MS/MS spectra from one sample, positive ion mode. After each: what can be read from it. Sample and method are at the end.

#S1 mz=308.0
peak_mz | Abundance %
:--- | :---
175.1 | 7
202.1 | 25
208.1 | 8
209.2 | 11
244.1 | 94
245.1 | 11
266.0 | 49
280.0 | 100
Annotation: Likely inorganic or metal-containing ion. This scan alone may not settle the call. RT 1.8 min. Energy setting: 35.

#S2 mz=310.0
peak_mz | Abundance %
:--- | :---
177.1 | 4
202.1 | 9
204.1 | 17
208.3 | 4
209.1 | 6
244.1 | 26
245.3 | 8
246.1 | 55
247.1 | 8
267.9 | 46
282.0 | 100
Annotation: Likely inorganic or metal-containing ion. This scan alone may not settle the call. RT 1.8 min. Energy setting: 35.

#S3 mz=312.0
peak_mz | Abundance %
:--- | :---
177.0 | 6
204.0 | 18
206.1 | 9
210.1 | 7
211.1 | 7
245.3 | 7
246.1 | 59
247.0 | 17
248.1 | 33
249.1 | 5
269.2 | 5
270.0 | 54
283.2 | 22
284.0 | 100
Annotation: Likely inorganic or metal-containing ion. This scan alone may not settle the call. RT 1.8 min. Energy setting: 35.

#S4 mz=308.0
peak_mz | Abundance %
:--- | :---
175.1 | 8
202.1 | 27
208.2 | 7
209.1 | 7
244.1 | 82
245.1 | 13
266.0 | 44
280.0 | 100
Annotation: Likely inorganic or metal-containing ion. This scan alone may not settle the call. RT 1.8 min. Energy setting: 35.

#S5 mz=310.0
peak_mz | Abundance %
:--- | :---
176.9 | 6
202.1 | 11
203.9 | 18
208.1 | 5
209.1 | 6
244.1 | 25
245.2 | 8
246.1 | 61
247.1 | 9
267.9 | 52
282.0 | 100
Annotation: Likely inorganic or metal-containing ion. RT 1.8 min. Energy setting: 35.

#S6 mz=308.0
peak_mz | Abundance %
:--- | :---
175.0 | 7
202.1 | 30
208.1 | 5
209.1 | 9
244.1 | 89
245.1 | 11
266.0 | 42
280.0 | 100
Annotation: Likely inorganic or metal-containing ion. This scan alone may not settle the call. RT 1.8 min. Energy setting: 35.

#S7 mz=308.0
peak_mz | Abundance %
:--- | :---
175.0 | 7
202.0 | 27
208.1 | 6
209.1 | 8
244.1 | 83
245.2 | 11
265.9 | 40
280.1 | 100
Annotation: Likely inorganic or metal-containing ion. This scan alone may not settle the call. RT 1.8 min. Energy setting: 35.

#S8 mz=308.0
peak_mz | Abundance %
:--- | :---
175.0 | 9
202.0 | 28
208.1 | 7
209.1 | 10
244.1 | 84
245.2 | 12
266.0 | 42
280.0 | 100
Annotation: Likely inorganic or metal-containing ion. This scan alone may not settle the call. RT 1.9 min. Energy setting: 35.

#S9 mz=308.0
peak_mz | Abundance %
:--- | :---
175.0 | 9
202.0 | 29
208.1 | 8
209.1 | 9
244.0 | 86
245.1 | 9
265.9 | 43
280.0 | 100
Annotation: Likely inorganic or metal-containing ion. RT 1.9 min. Energy setting: 35.

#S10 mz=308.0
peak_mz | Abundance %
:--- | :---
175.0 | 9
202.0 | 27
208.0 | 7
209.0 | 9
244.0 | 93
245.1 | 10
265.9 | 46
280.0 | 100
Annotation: Likely inorganic or metal-containing ion. This scan alone may not settle the call. RT 1.9 min. Energy setting: 35.

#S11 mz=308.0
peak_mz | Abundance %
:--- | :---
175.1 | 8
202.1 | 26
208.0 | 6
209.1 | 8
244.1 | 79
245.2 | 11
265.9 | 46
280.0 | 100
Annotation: Likely inorganic or metal-containing ion. This scan alone may not settle the call. RT 1.9 min. Energy setting: 35.

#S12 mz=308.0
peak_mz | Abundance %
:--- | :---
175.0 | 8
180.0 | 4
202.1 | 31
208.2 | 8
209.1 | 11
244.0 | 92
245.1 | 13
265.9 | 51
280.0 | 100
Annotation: Likely inorganic or metal-containing ion. This scan alone may not settle the call. RT 2.0 min. Energy setting: 35.

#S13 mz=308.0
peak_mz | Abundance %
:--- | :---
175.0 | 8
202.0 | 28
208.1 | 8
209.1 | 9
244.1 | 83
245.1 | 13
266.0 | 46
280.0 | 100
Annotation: Likely inorganic or metal-containing ion. This scan alone may not settle the call. RT 2.0 min. Energy setting: 35.

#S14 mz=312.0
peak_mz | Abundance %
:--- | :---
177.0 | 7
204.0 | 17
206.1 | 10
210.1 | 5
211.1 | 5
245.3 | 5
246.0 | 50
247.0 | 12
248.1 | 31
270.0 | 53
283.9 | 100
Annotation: Likely inorganic or metal-containing ion. This scan alone may not settle the call. RT 2.0 min. Energy setting: 35.

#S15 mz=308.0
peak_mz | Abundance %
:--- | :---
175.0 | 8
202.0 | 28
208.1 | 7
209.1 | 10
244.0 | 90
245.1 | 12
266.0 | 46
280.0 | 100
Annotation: Likely inorganic or metal-containing ion. This scan alone may not settle the call. RT 2.0 min. Energy setting: 35.

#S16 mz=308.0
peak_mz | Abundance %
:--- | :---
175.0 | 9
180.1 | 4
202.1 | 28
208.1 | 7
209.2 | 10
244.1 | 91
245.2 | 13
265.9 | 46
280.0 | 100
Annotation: Likely inorganic or metal-containing ion. This scan alone may not settle the call. RT 2.0 min. Energy setting: 35.

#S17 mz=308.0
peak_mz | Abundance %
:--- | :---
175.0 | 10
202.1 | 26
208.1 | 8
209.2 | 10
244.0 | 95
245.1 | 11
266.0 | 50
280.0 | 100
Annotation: Likely inorganic or metal-containing ion. This scan alone may not settle the call. RT 2.1 min. Energy setting: 35.

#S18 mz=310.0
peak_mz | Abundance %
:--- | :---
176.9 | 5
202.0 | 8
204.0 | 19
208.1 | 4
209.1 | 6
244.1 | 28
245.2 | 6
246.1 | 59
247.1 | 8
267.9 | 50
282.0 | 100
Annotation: Likely inorganic or metal-containing ion. This scan alone may not settle the call. RT 2.1 min. Energy setting: 35.

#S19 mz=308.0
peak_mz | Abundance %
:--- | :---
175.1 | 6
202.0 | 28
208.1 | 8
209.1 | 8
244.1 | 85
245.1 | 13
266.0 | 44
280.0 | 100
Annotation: Likely inorganic or metal-containing ion. This scan alone may not settle the call. RT 2.1 min. Energy setting: 35.

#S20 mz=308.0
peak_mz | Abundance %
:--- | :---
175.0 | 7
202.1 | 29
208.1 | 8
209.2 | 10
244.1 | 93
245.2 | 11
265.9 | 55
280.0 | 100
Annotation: Likely inorganic or metal-containing ion. This scan alone may not settle the call. RT 2.1 min. Energy setting: 35.

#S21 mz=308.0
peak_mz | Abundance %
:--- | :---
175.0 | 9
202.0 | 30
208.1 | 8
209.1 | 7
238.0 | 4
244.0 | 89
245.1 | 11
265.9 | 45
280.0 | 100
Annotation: Likely inorganic or metal-containing ion. This scan alone may not settle the call. RT 2.2 min. Energy setting: 35.

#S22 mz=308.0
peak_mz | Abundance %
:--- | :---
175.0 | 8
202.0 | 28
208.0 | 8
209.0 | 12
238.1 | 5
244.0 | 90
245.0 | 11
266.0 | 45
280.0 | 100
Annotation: Likely inorganic or metal-containing ion. This scan alone may not settle the call. RT 2.2 min. Energy setting: 35.

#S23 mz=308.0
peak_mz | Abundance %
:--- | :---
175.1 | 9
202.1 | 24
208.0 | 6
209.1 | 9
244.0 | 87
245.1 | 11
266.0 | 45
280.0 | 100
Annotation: Likely inorganic or metal-containing ion. This scan alone may not settle the call. RT 2.2 min. Energy setting: 35.

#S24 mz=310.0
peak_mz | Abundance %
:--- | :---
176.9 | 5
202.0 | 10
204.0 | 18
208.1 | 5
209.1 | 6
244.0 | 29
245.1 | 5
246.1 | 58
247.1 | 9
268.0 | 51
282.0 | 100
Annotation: Likely inorganic or metal-containing ion. This scan alone may not settle the call. RT 2.2 min. Energy setting: 35.

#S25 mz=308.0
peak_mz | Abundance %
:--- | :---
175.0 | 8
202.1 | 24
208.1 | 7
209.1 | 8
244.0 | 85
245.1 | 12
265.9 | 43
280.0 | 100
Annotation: Likely inorganic or metal-containing ion. This scan alone may not settle the call. RT 2.2 min. Energy setting: 35.

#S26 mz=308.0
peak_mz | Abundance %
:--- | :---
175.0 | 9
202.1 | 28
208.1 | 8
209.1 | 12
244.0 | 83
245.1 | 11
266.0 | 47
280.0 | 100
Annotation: Likely inorganic or metal-containing ion. This scan alone may not settle the call. RT 2.3 min. Energy setting: 35.

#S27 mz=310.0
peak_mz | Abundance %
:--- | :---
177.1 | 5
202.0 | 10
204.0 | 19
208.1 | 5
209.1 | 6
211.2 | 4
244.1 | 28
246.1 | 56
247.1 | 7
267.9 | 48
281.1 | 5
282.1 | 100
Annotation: Likely inorganic or metal-containing ion. This scan alone may not settle the call. RT 2.3 min. Energy setting: 35.

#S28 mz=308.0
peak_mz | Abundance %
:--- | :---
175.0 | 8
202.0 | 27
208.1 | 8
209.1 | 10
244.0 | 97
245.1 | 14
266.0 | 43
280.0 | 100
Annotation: Likely inorganic or metal-containing ion. This scan alone may not settle the call. RT 2.3 min. Energy setting: 35.

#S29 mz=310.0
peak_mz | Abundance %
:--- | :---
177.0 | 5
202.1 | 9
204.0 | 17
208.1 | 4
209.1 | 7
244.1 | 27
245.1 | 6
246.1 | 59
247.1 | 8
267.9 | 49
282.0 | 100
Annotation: Likely inorganic or metal-containing ion. This scan alone may not settle the call. RT 2.3 min. Energy setting: 35.

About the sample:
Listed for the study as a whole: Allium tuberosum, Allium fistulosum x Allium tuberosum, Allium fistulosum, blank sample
MS platform: LTQ-FT (Thermo Fisher Scientific)
Sample: organism: Allium tuberosum; cultivar: Kinumidori; tissue: leaf
Title: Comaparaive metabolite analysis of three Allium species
